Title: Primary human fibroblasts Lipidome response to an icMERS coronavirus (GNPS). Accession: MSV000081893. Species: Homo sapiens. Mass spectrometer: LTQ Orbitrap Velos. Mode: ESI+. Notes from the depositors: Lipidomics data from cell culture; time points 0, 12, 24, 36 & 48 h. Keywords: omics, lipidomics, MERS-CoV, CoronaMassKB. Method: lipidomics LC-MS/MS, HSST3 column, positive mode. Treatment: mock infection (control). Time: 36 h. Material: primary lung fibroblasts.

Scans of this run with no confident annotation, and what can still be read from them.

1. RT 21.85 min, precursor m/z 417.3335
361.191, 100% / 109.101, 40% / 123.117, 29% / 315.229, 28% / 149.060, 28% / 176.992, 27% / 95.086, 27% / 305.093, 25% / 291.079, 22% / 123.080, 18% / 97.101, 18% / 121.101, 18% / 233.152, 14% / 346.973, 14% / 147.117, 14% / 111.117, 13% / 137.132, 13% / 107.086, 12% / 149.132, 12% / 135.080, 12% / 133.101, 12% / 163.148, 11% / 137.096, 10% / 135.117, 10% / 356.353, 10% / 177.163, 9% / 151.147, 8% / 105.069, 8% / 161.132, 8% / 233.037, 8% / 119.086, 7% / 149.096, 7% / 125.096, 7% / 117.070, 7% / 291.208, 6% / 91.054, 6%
By mass alone: 163.148 C12H19+, 161.132 C12H17+, 149.132 C11H17+, 147.117 C11H15+, 137.132 C10H17+, 135.117 C10H15+, 133.101 C10H13+, 123.117 C9H15+, 121.101 C9H13+, 119.086 C9H11+, 117.070 C9H9+, 111.117 C8H15+, 109.101 C8H13+, 107.086 C8H11+, 97.101 C7H13+, 95.086 C7H11+, 91.054 C7H7+.

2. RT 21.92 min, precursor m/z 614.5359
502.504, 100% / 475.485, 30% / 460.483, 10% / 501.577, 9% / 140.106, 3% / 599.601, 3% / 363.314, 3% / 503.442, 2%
Likely inorganic or metal-containing ion. (p = 0.80)

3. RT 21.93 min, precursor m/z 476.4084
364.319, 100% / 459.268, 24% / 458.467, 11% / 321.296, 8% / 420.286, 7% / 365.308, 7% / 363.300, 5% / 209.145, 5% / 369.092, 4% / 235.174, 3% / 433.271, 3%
Candidate ion formulas, none certain: C30H54NO3+ 0.18.

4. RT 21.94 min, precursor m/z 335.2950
335.294, 100% = C22H39O2+ (precursor) / 95.086, 18% = C7H11+ / 317.284, 17% = C22H37O+ (loss of H2O) / 109.101, 14% = C8H13+ / 123.117, 12% = C9H15+ / 137.132, 6% = C10H17+ / 121.101, 5% = C9H13+ / 149.132, 4% = C11H17+ / 135.117, 4% = C10H15+ / 151.148, 3% = C11H19+ / 97.101, 3% = C7H13+ / 299.273, 3% = C22H35+ (loss of 2 H2O) / 149.060, 3% / 161.132, 3% = C12H17+ / 237.185, 3% = C15H25O2+ (loss of C7H14) / 163.148, 2% = C12H19+ / 223.169, 2% = C14H23O2+ / 165.164, 2% = C12H21+ / 173.132, 2% = C13H17+ / 107.086, 2% = C8H11+ / 209.153, 2% = C13H21O2+ / 195.138, 2% = C12H19O2+ / 133.101, 2% = C10H13+ / 141.127, 2% = C9H17O+ / 251.200, 2% = C16H27O2+ (loss of C6H12) / 111.117, 2% = C8H15+ / 119.086, 2% = C9H11+ / 147.117, 2% = C11H15+ / 279.231, 2% = C18H31O2+ (loss of C4H8) / 127.112, 2% = C8H15O+ / 221.190, 1% = C15H25O+ / 179.143, 1% = C12H19O+ / 113.096, 1% = C7H13O+ / 93.070, 1% = C7H9+ / 175.148, 1% = C13H19+ / 265.216, 1% = C17H29O2+ (loss of C5H10)
Ion C22H39O2+, likely [M+H]+ of C22H38O2; structure open. Likely class: Fatty Acyls. (p = 0.85)

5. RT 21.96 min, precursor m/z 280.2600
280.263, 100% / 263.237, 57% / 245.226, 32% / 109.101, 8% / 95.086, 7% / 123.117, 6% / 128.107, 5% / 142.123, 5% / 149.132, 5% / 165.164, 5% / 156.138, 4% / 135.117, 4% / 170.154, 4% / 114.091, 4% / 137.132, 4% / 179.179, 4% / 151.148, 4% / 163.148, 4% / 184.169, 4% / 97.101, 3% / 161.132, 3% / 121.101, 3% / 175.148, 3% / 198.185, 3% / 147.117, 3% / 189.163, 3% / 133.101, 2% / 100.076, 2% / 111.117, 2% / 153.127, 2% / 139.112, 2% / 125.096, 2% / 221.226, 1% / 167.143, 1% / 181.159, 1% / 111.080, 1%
Not annotated.

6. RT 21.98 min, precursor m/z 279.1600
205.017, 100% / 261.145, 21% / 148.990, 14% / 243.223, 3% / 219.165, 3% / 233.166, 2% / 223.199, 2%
The ion is C16H23O4+. This scan alone may not settle the call. Some main peaks are unassigned, so the spectrum may be mixed.

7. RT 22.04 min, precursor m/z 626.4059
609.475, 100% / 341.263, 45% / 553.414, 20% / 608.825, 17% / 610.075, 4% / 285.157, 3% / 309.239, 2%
The ion is C37H56NO7+. This scan alone may not settle the call. Some main peaks are unassigned, so the spectrum may be mixed.

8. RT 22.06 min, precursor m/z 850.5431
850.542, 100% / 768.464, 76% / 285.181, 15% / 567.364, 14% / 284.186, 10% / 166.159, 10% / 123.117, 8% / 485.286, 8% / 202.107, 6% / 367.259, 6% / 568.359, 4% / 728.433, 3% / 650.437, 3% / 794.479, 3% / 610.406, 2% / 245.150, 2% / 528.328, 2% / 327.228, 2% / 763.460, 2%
By mass alone: 166.159 C11H20N+, 123.117 C9H15+.

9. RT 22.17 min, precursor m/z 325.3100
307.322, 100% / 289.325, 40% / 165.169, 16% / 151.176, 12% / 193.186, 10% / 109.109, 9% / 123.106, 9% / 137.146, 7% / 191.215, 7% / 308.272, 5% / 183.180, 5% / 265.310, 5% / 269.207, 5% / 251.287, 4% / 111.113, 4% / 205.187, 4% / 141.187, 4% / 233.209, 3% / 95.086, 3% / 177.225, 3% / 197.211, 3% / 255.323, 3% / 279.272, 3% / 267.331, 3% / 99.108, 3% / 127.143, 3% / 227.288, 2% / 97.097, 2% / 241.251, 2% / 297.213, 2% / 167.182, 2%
The ion is C21H41O2+. This scan alone may not settle the call. Some main peaks are unassigned, so the spectrum may be mixed.

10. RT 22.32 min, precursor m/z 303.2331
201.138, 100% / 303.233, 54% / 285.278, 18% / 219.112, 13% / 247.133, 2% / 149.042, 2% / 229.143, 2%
Tentative composition C20H31O2+. This scan alone may not settle the call. Some main peaks are unassigned, so the spectrum may be mixed.

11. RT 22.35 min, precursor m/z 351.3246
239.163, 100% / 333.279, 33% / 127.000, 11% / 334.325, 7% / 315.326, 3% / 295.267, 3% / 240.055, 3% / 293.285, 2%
Tentative composition C19H39N6+. This scan alone may not settle the call. Some main peaks are unassigned, so the spectrum may be mixed.

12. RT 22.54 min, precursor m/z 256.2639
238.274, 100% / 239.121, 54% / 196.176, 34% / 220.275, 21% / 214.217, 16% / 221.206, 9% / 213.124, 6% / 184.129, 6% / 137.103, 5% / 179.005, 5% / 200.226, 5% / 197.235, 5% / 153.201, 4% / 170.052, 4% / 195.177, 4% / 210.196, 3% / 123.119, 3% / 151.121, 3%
The ion is C16H34NO+. This scan alone may not settle the call.

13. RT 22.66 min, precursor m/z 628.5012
583.516, 100% / 133.086, 87% = C6H13O3+ / 460.411, 84% / 177.112, 19% = C8H17O4+ / 309.279, 16% = C20H37O2+ / 103.039, 13% = C4H7O3+ / 117.091, 9% = C6H13O2+ / 97.101, 6% = C7H13+ / 140.143, 6% / 124.112, 4% / 111.117, 4% = C8H15+ / 340.357, 3% / 310.283, 2% / 486.428, 2% / 131.070, 2%
Tentative composition C32H70NO10+. (p = 0.50).
Possible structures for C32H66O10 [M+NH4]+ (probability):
- CCCCCCCCCCCCCCOCCOCCOCCOCCOCCOCCOCCOCCOCCO 0.48
- not listed 0.52

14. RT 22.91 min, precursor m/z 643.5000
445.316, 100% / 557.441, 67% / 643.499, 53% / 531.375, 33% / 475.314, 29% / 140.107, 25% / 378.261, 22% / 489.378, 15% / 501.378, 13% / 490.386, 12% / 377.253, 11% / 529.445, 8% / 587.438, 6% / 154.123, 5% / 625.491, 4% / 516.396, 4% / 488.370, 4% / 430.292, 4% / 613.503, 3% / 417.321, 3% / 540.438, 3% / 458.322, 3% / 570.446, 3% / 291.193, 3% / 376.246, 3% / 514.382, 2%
Candidate ion formulas, none certain: C39H67N2O5+ 0.18.

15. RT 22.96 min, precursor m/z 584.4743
133.086, 100% = C6H13O3+ / 177.112, 25% = C8H17O4+ / 309.278, 16% = C20H37O2+ / 103.039, 13% = C4H7O3+ / 528.188, 11% / 117.091, 9% = C6H13O2+ / 219.174, 7% = C15H23O+ / 97.101, 6% = C7H13+ / 384.346, 6% / 527.186, 4% / 111.117, 4% = C8H15+ / 395.091, 4% / 339.028, 4% / 310.282, 3% / 220.177, 3% / 131.070, 3% / 221.138, 3% / 123.117, 3% / 371.227, 3% / 115.075, 2% / 285.279, 2% / 396.095, 2% / 125.133, 2% / 394.090, 2%
[M+NH4]+ of C30H62O9; a weak lead is CCCCCCCCCCCCCCOCCOCCOCCOCCOCCOCCOCCOCCO or something close to it. Likely class: Organooxygen compounds. (p = 0.51).
Possible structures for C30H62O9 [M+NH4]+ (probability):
- CCCCCCCCCCCCCCOCCOCCOCCOCCOCCOCCOCCOCCO 0.34
- not listed 0.66

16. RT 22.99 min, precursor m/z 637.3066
581.242, 100% = C29H43O8P2+ (loss of C4H8) / 525.180, 39% = C25H35O8P2+ / 393.086, 16% = C15H23O8P2+ / 637.305, 15% = C33H51O8P2+ (precursor) / 337.024, 7% / 469.117, 5% = C21H27O8P2+
Tentative composition C33H51O8P2+. This ion alone may not settle the call. (p = 0.64)
